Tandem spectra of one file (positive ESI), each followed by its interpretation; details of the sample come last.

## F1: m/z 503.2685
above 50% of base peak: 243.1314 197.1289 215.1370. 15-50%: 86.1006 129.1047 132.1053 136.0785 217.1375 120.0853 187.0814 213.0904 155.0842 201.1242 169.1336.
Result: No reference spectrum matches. No confident formula. RT = 3.3 min

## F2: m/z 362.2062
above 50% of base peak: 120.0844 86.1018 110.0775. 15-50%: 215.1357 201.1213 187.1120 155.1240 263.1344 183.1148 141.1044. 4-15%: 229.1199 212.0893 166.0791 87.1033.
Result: Best ion formula, uncertain: C19H28N3O4+. A better scan would help confirm this. Some main peaks are unassigned, so the spectrum may be mixed. RT = 3.3 min

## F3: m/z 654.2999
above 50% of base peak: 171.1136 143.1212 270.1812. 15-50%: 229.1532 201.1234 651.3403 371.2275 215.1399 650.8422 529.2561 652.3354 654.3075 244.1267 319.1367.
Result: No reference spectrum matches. No confident formula. RT = 3.7 min

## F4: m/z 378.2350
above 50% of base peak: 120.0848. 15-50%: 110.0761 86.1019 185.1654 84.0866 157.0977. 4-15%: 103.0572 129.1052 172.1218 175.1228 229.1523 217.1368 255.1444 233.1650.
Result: Ion formula C20H32N3O4+; adduct and structure open. Some main peaks are unassigned, so the spectrum may be mixed. RT = 3.7 min

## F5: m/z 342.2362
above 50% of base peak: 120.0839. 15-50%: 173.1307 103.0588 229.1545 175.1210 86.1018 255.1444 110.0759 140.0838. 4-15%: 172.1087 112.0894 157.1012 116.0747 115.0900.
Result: Ion formula C17H32N3O4+; adduct and structure open. A better scan would help confirm this. Some main peaks are unassigned, so the spectrum may be mixed. RT = 3.4 min

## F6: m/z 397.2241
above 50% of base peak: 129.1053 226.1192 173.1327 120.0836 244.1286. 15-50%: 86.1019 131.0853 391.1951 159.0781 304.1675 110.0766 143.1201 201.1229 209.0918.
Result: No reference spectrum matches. No confident formula. Low-mass fragments fit 173.1327 C13H17+, 131.0853 C10H11+. RT = 3.8 min

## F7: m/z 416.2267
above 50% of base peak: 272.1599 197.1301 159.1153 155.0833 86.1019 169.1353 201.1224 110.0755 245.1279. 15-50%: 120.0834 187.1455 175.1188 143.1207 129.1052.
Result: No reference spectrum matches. No confident formula. RT = 3.2 min

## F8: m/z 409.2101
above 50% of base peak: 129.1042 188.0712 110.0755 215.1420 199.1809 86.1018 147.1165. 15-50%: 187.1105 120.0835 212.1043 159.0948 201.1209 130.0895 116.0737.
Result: Best ion formula, uncertain: C24H29N2O4+. A better scan would help confirm this. RT = 3.3 min

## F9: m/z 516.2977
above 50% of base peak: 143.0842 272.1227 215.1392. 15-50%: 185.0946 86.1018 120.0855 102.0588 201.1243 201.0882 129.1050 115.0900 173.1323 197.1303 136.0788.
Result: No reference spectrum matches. No confident formula. Low-mass fragments fit 173.1323 C13H17+. RT = 3.4 min

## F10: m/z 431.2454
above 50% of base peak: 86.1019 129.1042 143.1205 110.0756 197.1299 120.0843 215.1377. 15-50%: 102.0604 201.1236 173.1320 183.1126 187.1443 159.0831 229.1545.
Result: Best ion formula, uncertain: C19H35N4O7+. A better scan would help confirm this. RT = 3.2 min

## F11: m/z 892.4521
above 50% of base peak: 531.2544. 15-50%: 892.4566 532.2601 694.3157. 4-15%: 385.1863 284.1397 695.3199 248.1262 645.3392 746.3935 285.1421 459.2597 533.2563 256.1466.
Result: Likely CC(C)C(N)C(=O)NC(C(=O)NC(Cc1ccc(O)cc1)C(=O)N1CCCC1C(=O)NC(Cc1c[nH]c2ccccc12)C(=O)NC(C(=O)NC(CCC(N)=O)C(=O)O)C(C)O)C(C)C or a close isomer (C44H61N9O11, [M+H]+). RT = 3.8 min.
Peak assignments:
892.4566 precursor
284.1397 C16H18N3O2+
248.1262 C10H14N7O+
Candidates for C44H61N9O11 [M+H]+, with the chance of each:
CC(C)C(N)C(=O)NC(C(=O)NC(Cc1ccc(O)cc1)C(=O)N1CCCC1C(=O)NC(Cc1c[nH]c2ccccc12)C(=O)NC(C(=O)NC(CCC(N)=O)C(=O)O)C(C)O)C(C)C: 0.76
none of these: 0.24

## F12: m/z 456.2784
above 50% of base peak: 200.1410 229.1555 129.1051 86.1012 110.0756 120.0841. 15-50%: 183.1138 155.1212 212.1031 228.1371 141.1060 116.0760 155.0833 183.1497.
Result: Best ion formula, uncertain: C21H38N5O6+. A better scan would help confirm this. RT = 3.5 min

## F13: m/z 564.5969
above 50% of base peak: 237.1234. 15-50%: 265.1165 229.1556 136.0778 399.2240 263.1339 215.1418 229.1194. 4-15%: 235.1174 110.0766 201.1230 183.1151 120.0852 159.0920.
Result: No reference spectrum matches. No confident formula. Low-mass fragments fit 159.0920 C10H11N2+. RT = 3.8 min

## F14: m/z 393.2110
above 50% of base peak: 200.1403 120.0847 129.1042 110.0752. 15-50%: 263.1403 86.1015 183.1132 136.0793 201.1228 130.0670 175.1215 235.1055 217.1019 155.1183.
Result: Best ion formula, uncertain: C19H29N4O5+. RT = 3.6 min

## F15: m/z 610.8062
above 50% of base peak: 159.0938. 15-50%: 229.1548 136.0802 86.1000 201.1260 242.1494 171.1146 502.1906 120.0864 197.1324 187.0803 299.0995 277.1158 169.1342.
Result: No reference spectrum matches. No confident formula. Low-mass fragments fit 169.1342 C9H17N2O+. RT = 4.0 min

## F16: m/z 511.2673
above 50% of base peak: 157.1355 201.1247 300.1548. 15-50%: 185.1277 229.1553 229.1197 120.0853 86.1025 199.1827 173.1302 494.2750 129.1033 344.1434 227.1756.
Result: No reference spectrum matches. No confident formula. RT = 3.7 min

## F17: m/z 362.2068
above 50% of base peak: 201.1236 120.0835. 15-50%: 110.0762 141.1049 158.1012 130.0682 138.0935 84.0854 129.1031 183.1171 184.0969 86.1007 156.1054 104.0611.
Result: Best ion formula, uncertain: C19H28N3O4+. A better scan would help confirm this. Some main peaks are unassigned, so the spectrum may be mixed. RT = 3.4 min

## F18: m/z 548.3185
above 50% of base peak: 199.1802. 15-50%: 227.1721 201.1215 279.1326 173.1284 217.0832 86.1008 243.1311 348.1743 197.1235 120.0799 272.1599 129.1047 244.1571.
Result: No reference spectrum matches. No confident formula. Low-mass fragments fit 120.0799 C8H10N+. Commonly read as 120.0799 (phenylalanine immonium), though other structures fit. RT = 3.3 min

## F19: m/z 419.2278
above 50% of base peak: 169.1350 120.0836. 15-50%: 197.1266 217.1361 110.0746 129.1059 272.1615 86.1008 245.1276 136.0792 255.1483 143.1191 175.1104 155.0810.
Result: Best ion formula, uncertain: C21H31N4O5+. A better scan would help confirm this. RT = 3.2 min

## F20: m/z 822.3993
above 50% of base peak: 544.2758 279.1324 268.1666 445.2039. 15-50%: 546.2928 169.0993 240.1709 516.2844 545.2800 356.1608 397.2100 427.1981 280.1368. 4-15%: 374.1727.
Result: Likely formula C41H55N7O11 ([M+H]+, ion C41H56N7O11+). RT = 3.9 min.
Peak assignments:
268.1666 C13H22N3O3+
240.1709 C12H22N3O2+

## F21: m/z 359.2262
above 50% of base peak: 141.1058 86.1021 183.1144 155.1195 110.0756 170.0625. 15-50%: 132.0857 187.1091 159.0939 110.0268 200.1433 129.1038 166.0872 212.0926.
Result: Best ion formula, uncertain: C16H31N4O5+. A better scan would help confirm this. Some main peaks are unassigned, so the spectrum may be mixed. RT = 3.3 min

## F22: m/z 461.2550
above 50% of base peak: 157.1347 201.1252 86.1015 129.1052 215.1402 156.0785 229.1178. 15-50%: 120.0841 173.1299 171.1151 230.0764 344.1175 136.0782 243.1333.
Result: Likely formula C20H36N4O8 ([M+H]+, ion C20H37N4O8+). A better scan would help confirm this. RT = 3.2 min.
Peak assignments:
243.1333 C11H19N2O4+
230.0764 C8H12N3O5+
229.1178 C10H17N2O4+
215.1402 C10H19N2O3+
201.1252 C12H15N3+•
Candidates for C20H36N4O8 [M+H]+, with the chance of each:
CC(C)CC(NC(=O)C(NC(=O)C(NC(=O)C(N)CCC(=O)O)C(C)C)C(C)O)C(=O)O (in silico): 0.06
CCC(C)C(NC(=O)C(NC(=O)C(NC(=O)C(N)CCC(=O)O)C(C)C)C(C)O)C(=O)O (in silico): 0.04
none of these: 0.90

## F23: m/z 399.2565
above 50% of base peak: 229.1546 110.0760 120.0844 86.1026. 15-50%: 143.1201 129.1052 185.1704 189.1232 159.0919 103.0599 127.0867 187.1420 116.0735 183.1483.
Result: Best ion formula, uncertain: C19H35N4O5+. A better scan would help confirm this. RT = 3.5 min

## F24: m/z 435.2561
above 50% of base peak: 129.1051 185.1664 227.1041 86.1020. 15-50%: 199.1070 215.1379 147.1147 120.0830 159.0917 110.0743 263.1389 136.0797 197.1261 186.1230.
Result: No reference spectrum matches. No confident formula. Low-mass fragments fit 159.0917 C10H11N2+. Commonly read as 159.0917 (tryptophan immonium), though other structures fit. RT = 3.2 min

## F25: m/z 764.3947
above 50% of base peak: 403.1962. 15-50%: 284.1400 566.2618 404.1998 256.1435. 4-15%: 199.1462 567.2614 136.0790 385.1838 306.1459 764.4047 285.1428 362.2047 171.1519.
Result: Tentatively CC(C)C(N)C(=O)NC(C(=O)NC(Cc1ccc(O)cc1)C(=O)N1CCCC1C(=O)NC(Cc1c[nH]c2ccccc12)C(=O)NC(C(=O)O)C(C)O)C(C)C or a related isomer (C39H53N7O9, [M+H]+). A better scan would help confirm this. RT = 3.9 min.
Peak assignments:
764.4047 precursor
566.2618 C29H36N5O7+
284.1400 C16H18N3O2+
256.1435 C15H18N3O+
Candidates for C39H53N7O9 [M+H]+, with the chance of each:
CC(C)C(N)C(=O)NC(C(=O)NC(Cc1ccc(O)cc1)C(=O)N1CCCC1C(=O)NC(Cc1c[nH]c2ccccc12)C(=O)NC(C(=O)O)C(C)O)C(C)C: 0.67
none of these: 0.33

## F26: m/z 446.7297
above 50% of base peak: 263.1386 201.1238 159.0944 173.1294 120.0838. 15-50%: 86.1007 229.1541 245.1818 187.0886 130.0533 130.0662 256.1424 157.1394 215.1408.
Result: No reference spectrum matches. No confident formula. RT = 3.9 min

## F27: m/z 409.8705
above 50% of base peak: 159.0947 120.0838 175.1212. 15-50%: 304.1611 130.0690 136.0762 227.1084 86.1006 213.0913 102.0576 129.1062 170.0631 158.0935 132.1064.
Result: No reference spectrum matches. No confident formula. Low-mass fragments fit 136.0762 C8H10NO+. Commonly read as 136.0762 (tyrosine immonium), though other structures fit. RT = 3.7 min

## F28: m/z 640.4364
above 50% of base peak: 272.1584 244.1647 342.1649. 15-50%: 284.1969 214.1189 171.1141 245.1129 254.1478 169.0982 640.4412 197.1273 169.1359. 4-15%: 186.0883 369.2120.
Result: Likely formula C31H57N7O7 ([M+H]+, ion C31H58N7O7+). A better scan would help confirm this. RT = 3.2 min.
Peak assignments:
640.4412 precursor
342.1649 C15H24N3O6+
284.1969 C14H26N3O3+
272.1584 C10H20N6O3+•
245.1129 C10H17N2O5+
244.1647 C11H22N3O3+
214.1189 C9H16N3O3+
197.1273 C8H15N5O+•

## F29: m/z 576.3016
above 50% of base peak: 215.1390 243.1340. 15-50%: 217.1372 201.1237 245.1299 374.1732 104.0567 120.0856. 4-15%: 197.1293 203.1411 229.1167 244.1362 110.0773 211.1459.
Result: Likely formula C25H45N5O8S ([M+H]+, ion C25H46N5O8S+). A better scan would help confirm this. RT = 3.5 min.
Peak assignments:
374.1732 C16H28N3O5S+
243.1340 C11H19N2O4+
229.1167 C8H15N5O3+•
217.1372 C10H21N2OS+
215.1390 C10H19N2O3+
203.1411 C12H17N3+•
201.1237 C9H17N2O3+
197.1293 C10H17N2O2+

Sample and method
Organism or sample type: Mus musculus
Instrument: maXis 4G
Preparation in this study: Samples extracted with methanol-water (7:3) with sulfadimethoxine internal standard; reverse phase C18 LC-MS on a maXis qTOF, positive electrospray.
This injection: treatment: PLT bile acid gavage; material: duodenum; extract: methanol-water (7:3)
Project: Bile acids gavage experiment
Keywords: bile acids, mice
Accession: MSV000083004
